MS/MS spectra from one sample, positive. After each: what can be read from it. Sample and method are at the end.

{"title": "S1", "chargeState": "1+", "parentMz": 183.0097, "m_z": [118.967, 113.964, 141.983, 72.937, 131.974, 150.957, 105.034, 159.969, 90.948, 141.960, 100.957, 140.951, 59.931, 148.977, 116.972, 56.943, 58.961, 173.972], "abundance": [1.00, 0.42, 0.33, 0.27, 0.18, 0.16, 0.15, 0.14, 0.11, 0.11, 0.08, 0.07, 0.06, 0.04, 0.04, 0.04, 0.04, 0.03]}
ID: Likely inorganic or metal-containing ion. Confidence 0.80. Eluted at 322 s.

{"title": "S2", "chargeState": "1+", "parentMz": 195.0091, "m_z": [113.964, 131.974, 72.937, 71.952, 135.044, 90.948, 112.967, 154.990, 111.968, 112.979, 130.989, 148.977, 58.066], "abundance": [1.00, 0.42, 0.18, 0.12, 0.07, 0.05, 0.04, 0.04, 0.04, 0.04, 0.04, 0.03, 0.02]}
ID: Likely inorganic or metal-containing ion. Confidence 0.80. Eluted at 350 s.

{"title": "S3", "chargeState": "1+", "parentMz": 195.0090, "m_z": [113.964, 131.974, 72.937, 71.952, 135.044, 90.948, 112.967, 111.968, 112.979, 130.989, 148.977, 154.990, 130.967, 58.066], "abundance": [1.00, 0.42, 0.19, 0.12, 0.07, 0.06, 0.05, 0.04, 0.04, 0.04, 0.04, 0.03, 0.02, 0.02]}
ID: Likely inorganic or metal-containing ion. Confidence 0.80. Eluted at 381 s.

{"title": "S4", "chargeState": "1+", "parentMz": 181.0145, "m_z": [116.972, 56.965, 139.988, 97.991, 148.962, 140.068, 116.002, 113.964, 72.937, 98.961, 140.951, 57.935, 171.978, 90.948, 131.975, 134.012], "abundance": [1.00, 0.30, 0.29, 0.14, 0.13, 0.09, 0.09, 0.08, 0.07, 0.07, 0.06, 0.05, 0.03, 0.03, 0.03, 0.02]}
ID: Likely inorganic or metal-containing ion. Confidence 0.80. Eluted at 410 s.

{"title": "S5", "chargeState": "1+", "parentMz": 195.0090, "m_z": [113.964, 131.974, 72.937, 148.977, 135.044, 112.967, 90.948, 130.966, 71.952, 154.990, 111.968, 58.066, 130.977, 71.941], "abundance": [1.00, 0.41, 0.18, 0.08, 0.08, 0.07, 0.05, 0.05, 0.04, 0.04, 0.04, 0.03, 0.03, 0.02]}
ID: Likely inorganic or metal-containing ion. Confidence 0.80. Eluted at 476 s.

{"title": "S6", "chargeState": "1+", "parentMz": 582.5936, "m_z": [282.278, 299.305, 281.296, 365.410, 91.911, 53.068, 53.955], "abundance": [1.00, 0.26, 0.25, 0.08, 0.07, 0.06, 0.04], "assignment": ["C18H36NO+", "C18H39N2O+", "C18H37N2+", "", "", "", ""]}
ID: Ion formula probably C36H76N3O2+. Confidence 0.51. Eluted at 694 s.
Chance of each structure for C36H72N2O2 [M+NH4]+: N-[2-(hexadecanoylamino)ethyl]octadecanamide, CCCCCCCCCCCCCCCCCC(=O)NCCNC(=O)CCCCCCCCCCCCCCC 0.43; something else 0.57

{"title": "S7", "chargeState": "1+", "parentMz": 1074.0648, "m_z": [282.279, 281.295, 299.304, 537.537, 979.126, 859.103, 188.784, 55.068], "abundance": [1.00, 0.53, 0.22, 0.20, 0.07, 0.06, 0.06, 0.04], "assignment": ["C18H36NO+", "C18H37N2+", "", "", "", "", "", ""]}
ID: Tentatively N-[2-(hexadecanoylamino)ethyl]hexadecanamide, CCCCCCCCCCCCCCCC(=O)NCCNC(=O)CCCCCCCCCCCCCCC or a related isomer (C34H68N2O2, [2M+H]+). Another ion of the same compound would help confirm this. Confidence 0.60. Eluted at 703 s.

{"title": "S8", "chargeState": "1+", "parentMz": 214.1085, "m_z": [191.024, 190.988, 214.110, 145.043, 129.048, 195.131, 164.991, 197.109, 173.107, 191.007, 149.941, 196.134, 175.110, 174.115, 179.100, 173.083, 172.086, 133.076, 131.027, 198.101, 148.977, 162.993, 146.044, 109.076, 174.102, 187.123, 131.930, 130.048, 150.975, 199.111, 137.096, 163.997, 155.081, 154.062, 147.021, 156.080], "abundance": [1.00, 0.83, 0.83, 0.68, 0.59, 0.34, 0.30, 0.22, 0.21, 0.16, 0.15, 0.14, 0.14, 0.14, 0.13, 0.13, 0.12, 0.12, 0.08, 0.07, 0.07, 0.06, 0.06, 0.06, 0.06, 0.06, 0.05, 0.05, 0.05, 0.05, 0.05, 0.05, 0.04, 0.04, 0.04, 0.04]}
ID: Formula: undetermined. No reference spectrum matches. Eluted at 707 s.

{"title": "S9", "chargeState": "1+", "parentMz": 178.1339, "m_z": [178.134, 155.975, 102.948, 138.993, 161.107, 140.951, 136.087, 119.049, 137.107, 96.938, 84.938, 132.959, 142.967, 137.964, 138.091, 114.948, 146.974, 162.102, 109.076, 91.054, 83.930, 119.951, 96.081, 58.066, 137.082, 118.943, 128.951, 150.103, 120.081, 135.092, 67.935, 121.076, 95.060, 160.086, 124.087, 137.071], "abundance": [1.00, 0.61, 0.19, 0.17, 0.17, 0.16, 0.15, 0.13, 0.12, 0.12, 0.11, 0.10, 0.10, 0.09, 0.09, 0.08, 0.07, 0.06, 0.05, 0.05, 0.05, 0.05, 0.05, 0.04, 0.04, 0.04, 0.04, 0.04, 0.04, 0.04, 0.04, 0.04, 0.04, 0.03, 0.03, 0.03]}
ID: The ion is C10H16N3+. Another ion of the same compound would help confirm this. Eluted at 708 s.

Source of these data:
Acquired on: Q Exactive
Preparation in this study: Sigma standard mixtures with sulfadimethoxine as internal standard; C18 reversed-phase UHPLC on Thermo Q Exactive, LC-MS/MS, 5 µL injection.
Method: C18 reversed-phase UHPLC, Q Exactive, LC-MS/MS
Run type: standard
Material: Sigma chemical standard mixture
Project: ONR - Primary - Standards
